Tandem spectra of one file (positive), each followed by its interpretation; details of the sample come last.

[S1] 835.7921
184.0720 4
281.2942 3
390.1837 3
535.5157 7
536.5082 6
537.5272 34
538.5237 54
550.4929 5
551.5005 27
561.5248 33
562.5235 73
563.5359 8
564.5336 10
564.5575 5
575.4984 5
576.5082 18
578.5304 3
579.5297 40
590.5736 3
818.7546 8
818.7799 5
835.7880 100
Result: Tentative composition C53H104NO5+. What was isolated is the M+1 isotope of that ion. RT 649 s.

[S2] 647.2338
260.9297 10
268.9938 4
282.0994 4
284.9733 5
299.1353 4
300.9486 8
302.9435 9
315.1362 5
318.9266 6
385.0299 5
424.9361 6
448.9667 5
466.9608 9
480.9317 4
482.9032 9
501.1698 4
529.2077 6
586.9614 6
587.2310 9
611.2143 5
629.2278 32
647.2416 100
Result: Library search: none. Formula: undetermined. Mass differences fit H2O to 629.2278, 2 H2O to 611.2143. RT 23 s.

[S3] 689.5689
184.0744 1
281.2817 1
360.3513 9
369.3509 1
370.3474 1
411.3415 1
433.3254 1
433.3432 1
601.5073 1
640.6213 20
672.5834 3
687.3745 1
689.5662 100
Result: Tentative composition C41H78NaO6+. Another ion of the same compound would help confirm this. RT 555 s.

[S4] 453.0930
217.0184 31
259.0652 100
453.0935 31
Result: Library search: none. Tentative formulas, best first: C20H22O10P+, score 0.08. RT 976 s.

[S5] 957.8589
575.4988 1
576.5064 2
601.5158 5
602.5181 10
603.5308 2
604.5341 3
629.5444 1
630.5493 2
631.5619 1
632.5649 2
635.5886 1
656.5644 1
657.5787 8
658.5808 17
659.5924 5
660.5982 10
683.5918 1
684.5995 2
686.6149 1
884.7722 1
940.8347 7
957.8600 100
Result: Tentative composition C61H114NO6+. What was isolated is the M+1 isotope of that ion. RT 653 s.

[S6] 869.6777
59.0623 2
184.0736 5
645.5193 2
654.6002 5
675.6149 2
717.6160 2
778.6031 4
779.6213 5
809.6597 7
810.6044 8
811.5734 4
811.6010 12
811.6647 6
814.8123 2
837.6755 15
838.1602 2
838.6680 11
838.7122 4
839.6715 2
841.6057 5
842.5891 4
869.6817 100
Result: Tentative composition C50H95NO8P+. What was isolated is the M+1 isotope of that ion. RT 510 s.

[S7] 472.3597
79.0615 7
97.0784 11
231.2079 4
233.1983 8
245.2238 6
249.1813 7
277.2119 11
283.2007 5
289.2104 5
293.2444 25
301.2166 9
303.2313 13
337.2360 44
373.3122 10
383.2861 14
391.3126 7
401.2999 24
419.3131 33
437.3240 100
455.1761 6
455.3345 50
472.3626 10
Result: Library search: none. Formula: undetermined. Mass differences fit NH3 to 455.3345, H2O + NH3 to 437.3240. RT 34 s.

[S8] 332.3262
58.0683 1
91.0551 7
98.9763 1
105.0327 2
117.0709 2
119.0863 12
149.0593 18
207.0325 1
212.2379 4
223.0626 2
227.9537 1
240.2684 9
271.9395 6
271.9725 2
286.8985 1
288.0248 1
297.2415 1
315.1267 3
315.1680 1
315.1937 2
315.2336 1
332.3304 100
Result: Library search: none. Formula: undetermined. By mass alone: 119.0863 C9H11+, 117.0709 C9H9+, 91.0551 C7H7+. Often a marker: 91.0551 (benzyl or tropylium); isomers are possible. RT 1061 s.

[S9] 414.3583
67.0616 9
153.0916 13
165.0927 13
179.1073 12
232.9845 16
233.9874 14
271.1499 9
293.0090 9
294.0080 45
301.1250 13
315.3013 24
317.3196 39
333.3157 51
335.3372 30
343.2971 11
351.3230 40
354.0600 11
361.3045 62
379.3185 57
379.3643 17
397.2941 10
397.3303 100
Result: Tentative composition C24H48NO4+. This scan alone may not settle the call. RT 225 s.

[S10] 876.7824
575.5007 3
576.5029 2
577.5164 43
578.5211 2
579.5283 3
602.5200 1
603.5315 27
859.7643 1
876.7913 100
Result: Tentative composition C55H104NO6+. RT 816 s.

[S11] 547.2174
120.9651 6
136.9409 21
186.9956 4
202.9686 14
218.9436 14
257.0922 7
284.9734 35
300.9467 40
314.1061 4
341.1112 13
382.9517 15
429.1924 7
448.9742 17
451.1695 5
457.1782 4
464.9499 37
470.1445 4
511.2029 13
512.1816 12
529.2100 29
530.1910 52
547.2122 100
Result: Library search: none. Formula: undetermined. Mass differences fit H2O to 529.2100, H2O + NH3 to 512.1816. RT 23 s.

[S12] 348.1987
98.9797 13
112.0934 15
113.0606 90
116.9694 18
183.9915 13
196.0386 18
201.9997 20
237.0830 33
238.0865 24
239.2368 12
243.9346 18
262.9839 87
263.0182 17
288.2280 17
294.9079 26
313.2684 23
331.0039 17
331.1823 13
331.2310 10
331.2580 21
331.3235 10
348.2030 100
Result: [M+NH4]+ of C16H26O7; best candidate, uncertain: Tetraethylene glycol dimethacrylate, C=C(C)C(=O)OCCOCCOCCOCCOC(=O)C(=C)C. Much of the strong signal is not assigned to this ion. RT 700 s.

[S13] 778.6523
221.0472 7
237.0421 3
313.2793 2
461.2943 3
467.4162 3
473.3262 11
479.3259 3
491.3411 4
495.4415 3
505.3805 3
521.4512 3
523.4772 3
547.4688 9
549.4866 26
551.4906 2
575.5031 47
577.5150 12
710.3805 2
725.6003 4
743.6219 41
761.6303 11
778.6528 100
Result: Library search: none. Formula: undetermined. Mass differences fit NH3 to 761.6303, H2O + NH3 to 743.6219. RT 543 s.

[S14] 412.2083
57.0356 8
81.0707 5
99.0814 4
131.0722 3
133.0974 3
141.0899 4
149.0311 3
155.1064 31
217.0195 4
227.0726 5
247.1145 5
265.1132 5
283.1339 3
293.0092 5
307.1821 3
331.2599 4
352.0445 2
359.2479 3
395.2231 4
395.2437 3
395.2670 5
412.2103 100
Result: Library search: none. Formula: undetermined. By mass alone: 99.0814 C6H11O+, 81.0707 C6H9+. RT 30 s.

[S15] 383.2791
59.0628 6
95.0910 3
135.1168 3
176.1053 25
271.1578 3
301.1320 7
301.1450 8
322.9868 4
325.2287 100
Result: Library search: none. Tentative formulas, best first: C23H35N4O+, score 0.18. RT 76 s.

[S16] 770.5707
184.0737 64 = C5H15NO4P+
629.5477 100 = C41H73O4+ loss of C2H8NO4P
Result: Tentative composition C43H81NO8P+. This scan alone may not settle the call. RT 438 s.

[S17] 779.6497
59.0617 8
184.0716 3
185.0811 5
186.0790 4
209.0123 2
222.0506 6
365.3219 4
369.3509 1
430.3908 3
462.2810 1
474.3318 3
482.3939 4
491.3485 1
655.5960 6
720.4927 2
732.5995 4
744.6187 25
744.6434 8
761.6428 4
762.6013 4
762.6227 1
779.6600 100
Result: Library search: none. Formula: undetermined. Mass differences fit H2O to 761.6428, H2O + NH3 to 744.6187. RT 497 s.

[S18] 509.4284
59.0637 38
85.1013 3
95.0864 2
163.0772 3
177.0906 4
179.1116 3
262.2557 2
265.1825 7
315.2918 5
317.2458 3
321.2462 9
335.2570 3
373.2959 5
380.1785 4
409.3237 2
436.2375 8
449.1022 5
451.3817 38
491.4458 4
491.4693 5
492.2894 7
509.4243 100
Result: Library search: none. Formula: undetermined. By mass alone: 95.0864 C7H11+, 85.1013 C6H13+. RT 341 s.

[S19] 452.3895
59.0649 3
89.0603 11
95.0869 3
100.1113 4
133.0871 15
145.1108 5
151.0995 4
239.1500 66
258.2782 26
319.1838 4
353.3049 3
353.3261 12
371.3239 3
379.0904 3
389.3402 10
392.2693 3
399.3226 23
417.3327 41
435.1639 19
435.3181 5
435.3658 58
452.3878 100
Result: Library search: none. Formula: undetermined. Mass differences fit NH3 to 435.3658. By mass alone: 133.0871 C6H13O3+, 100.1113 C6H14N+, 89.0603 C4H9O2+. Often a marker: 133.0871 (polyethylene glycol unit), 89.0603 (polyethylene glycol unit); isomers are possible. RT 129 s.

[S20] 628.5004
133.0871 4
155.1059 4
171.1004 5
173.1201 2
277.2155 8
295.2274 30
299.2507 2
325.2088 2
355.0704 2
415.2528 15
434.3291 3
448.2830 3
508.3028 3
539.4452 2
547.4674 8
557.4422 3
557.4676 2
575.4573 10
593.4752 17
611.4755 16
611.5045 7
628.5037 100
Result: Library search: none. Formula: undetermined. Mass differences fit NH3 to 611.4755. By mass alone: 133.0871 C6H13O3+. RT 122 s.

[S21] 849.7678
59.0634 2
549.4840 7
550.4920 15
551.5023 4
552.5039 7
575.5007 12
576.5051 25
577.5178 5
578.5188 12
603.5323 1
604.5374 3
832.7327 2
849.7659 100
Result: Tentative composition C53H102NO6+. What was isolated is the M+1 isotope of that ion. RT 845 s.

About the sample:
Sample origin: Homo sapiens
Run details: method: positive mode QTOF; clinical group: bipolar disorder (type I); material: fasted plasma
Project: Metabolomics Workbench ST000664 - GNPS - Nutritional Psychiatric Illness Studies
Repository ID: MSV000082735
